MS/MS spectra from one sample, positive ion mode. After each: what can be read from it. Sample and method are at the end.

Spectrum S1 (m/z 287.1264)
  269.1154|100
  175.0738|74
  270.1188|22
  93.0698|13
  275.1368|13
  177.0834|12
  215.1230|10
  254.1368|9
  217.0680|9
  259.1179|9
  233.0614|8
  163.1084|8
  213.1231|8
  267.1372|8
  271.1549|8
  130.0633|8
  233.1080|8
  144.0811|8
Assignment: Ion C17H19O4+, likely [M+H]+ of C17H18O4; structure open. Confidence 0.80. RT 4.0 min.
Peaks:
m/z 93.0698 C7H9+
m/z 175.0738 C11H11O2+
m/z 269.1154 C17H17O3+ loss of H2O

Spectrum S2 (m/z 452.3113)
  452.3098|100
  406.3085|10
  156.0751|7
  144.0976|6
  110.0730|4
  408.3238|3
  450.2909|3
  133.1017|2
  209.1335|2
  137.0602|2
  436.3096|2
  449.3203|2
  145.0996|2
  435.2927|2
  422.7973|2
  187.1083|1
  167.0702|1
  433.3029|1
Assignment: Tentative composition C24H42N3O5+. This scan alone may not settle the call. RT 4.0 min.

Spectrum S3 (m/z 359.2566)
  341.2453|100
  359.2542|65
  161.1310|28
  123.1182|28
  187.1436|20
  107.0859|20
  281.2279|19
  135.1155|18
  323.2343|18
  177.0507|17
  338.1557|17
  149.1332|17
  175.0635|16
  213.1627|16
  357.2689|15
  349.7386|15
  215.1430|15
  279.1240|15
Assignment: Ion formula C23H35O3+; adduct and structure open. RT 4.0 min.

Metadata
Source: Mus musculus
Mass spectrometer: maXis
Preparation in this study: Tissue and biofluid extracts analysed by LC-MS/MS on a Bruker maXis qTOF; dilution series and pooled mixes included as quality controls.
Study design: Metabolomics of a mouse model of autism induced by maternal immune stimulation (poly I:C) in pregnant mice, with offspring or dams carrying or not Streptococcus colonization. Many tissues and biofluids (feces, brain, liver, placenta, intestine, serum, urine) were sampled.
Material: feces
Data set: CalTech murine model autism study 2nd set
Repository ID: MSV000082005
